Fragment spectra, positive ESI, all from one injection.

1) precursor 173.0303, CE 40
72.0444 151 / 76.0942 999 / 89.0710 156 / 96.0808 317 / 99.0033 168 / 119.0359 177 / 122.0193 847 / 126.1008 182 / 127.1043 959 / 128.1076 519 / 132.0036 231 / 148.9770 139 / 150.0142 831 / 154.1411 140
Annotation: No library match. Formula: undetermined. Eluted at 5.5 min.

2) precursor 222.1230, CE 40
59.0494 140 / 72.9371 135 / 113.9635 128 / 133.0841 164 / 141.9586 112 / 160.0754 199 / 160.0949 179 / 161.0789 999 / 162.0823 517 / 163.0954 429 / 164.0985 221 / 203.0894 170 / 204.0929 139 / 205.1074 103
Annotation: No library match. Formula: undetermined. By mass alone: 160.0754 C10H10NO+, 59.0494 C3H7O+. The spectrum may be mixed. Eluted at 5.5 min.

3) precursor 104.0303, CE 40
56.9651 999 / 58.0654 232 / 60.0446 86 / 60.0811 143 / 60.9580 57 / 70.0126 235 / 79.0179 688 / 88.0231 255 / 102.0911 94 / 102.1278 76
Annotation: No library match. Formula: undetermined. The spectrum may be mixed. Eluted at 5.5 min.

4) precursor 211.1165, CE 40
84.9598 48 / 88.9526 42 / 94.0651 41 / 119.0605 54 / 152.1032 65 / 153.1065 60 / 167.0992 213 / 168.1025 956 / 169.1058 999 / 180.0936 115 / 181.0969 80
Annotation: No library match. Formula: undetermined. Neutral losses: C2H2O to 169.1058. Eluted at 5.5 min.

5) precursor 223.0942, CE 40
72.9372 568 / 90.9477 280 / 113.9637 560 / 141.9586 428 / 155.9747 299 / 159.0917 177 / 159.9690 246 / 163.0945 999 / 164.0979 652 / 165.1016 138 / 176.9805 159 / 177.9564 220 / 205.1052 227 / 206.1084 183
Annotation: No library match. Formula: undetermined. By mass alone: 159.0917 C10H11N2+. Often a marker: 159.0917 (tryptophan immonium); isomers are possible. Eluted at 5.5 min.

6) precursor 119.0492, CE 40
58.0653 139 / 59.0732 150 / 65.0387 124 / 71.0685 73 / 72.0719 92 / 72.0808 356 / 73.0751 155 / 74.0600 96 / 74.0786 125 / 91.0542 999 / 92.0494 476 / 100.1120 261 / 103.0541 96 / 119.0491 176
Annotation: The ion is C8H7O+. Another ion of the same compound would help confirm this. Eluted at 5.4 min.

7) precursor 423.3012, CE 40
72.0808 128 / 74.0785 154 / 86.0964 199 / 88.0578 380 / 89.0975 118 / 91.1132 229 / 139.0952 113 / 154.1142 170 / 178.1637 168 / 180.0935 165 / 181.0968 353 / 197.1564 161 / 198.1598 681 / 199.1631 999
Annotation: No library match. Formula: undetermined. By mass alone: 86.0964 C5H12N+, 72.0808 C4H10N+. Often a marker: 86.0964 (leucine or isoleucine immonium); isomers are possible. Eluted at 5.4 min.

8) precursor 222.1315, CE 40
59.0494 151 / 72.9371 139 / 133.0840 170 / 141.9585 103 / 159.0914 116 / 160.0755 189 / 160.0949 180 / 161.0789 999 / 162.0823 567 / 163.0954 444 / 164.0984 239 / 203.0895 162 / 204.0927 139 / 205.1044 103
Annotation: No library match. Formula: undetermined. Neutral losses: NH3 to 205.1044. Eluted at 5.5 min.

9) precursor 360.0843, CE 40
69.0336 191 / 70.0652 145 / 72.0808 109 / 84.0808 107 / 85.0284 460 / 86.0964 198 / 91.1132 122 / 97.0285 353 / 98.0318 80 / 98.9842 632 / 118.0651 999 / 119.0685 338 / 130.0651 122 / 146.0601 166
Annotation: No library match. Formula: undetermined. By mass alone: 130.0651 C9H8N+, 118.0651 C8H8N+, 97.0285 C5H5O2+, 86.0964 C5H12N+, 85.0284 C4H5O2+, 84.0808 C5H10N+, 72.0808 C4H10N+, 70.0652 C4H8N+, 69.0336 C4H5O+. Eluted at 5.4 min.

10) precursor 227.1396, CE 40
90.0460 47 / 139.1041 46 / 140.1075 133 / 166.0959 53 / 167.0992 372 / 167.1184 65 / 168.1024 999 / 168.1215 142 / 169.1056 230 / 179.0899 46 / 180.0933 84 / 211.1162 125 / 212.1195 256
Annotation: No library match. Formula: undetermined. By mass alone: 168.1024 C9H14NO2+, 167.1184 C9H15N2O+, 140.1075 C8H14NO+. Eluted at 5.5 min.

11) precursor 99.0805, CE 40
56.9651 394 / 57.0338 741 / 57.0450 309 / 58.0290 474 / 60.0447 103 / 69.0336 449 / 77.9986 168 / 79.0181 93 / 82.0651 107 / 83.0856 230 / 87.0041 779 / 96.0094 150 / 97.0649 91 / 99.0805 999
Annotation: Likely formula C6H10O ([M+H]+, ion C6H11O+). The spectrum may be mixed. Eluted at 5.5 min.

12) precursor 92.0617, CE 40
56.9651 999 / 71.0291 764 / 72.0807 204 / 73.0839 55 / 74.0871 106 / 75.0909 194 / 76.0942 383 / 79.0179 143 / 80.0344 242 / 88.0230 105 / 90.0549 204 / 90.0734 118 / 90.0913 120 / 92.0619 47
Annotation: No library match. Formula: undetermined. Eluted at 5.5 min.

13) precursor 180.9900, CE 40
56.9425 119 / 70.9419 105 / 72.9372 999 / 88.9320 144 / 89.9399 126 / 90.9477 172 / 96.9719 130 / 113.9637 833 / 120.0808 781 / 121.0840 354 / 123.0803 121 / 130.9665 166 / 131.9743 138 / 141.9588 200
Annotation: Likely inorganic or metal-containing ion. (p = 0.80) The spectrum may be mixed. Eluted at 5.4 min.

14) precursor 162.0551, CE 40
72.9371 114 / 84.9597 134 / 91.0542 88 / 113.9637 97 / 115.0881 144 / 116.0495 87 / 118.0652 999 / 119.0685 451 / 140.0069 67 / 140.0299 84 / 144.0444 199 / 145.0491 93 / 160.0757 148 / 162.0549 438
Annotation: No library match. Formula: undetermined. Neutral losses: H2O to 144.0444, CO2 to 118.0652. By mass alone: 118.0652 C8H8N+, 116.0495 C8H6N+, 91.0542 C7H7+. Eluted at 5.5 min.

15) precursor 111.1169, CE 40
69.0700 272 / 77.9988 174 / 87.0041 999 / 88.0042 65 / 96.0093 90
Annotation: Tentative composition C8H15+. The call may need more than this one scan. Some main peaks are unassigned, so the spectrum may be mixed. The spectrum may be mixed. Eluted at 5.5 min.

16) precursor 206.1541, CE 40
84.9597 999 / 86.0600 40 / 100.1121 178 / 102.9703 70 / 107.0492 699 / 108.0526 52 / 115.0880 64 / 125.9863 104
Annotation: Likely formula C13H19NO ([M+H]+, ion C13H20NO+). Some main peaks are unassigned, so the spectrum may be mixed. Eluted at 5.4 min.

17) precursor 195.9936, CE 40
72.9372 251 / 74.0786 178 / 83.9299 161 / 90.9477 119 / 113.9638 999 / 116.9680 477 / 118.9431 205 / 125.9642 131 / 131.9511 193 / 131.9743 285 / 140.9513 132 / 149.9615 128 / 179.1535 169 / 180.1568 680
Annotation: Likely inorganic or metal-containing ion. (p = 0.80). Eluted at 5.5 min.

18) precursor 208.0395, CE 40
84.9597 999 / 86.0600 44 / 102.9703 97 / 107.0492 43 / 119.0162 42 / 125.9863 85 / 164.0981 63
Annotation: Likely inorganic or metal-containing ion. (p = 0.80). Eluted at 5.5 min.

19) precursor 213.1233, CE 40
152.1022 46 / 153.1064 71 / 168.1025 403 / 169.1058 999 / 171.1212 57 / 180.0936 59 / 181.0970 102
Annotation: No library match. Formula: undetermined. Neutral losses: CH4O to 181.0970, CH3NO to 168.1025. Eluted at 5.5 min.

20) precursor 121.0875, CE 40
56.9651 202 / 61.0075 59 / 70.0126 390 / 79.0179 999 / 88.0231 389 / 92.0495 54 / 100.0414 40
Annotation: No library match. Formula: undetermined. By mass alone: 92.0495 C6H6N+. The spectrum may be mixed. Eluted at 5.5 min.

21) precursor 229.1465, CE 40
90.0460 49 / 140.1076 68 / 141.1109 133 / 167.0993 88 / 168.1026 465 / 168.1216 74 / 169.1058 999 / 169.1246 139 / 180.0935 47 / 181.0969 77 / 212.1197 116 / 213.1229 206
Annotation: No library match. Formula: undetermined. Neutral losses: NH3 to 212.1197, C2H4O2 to 169.1246. Eluted at 5.5 min.

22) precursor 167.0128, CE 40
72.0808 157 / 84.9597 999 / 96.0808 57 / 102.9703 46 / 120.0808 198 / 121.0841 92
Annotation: Likely inorganic or metal-containing ion. (p = 0.80). Eluted at 5.5 min.

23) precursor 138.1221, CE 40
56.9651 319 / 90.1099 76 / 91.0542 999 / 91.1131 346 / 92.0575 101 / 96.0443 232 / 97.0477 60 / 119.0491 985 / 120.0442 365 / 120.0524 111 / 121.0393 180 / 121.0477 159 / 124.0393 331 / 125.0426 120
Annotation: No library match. Formula: undetermined. The spectrum may be mixed. Eluted at 5.4 min.

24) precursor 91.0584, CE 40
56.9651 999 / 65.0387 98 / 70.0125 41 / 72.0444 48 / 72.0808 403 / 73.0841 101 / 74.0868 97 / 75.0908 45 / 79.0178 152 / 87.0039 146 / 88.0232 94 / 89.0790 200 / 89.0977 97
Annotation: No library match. Formula: undetermined. The spectrum may be mixed. Eluted at 5.4 min.

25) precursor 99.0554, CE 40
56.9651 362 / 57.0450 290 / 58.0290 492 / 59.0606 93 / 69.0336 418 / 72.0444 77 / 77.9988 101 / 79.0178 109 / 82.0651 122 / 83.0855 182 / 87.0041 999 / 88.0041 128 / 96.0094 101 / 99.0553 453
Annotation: The ion is C4H7N2O+. The spectrum may be mixed. Eluted at 5.5 min.

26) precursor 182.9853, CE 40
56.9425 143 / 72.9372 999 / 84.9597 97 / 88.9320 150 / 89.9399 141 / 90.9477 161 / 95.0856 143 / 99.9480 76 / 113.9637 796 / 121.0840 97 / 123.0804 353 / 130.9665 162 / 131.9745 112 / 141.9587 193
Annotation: Likely inorganic or metal-containing ion. (p = 0.80). Eluted at 5.4 min.

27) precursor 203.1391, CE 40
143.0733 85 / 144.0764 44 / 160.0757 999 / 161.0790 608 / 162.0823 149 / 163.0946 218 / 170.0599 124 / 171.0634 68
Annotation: Tentative composition C9H19N2O3+. The call may need more than this one scan. Some main peaks are unassigned, so the spectrum may be mixed. The spectrum may be mixed. Eluted at 5.5 min.

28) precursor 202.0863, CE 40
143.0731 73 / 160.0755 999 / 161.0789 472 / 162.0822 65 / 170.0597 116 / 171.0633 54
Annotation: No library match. Formula: undetermined. Neutral losses: CH4O to 170.0597, C2H2O to 160.0755. Eluted at 5.5 min.

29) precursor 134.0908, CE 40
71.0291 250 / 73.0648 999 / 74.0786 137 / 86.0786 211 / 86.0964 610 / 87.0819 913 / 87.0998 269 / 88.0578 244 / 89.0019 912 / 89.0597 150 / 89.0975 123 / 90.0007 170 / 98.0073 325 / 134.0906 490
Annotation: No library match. Formula: undetermined. By mass alone: 89.0597 C4H9O2+. Eluted at 5.5 min.

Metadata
Species: Caenorhabditis elegans
Sample metadata: method: positive mode; extract: Unfractionated; treatment: heat shock
Project: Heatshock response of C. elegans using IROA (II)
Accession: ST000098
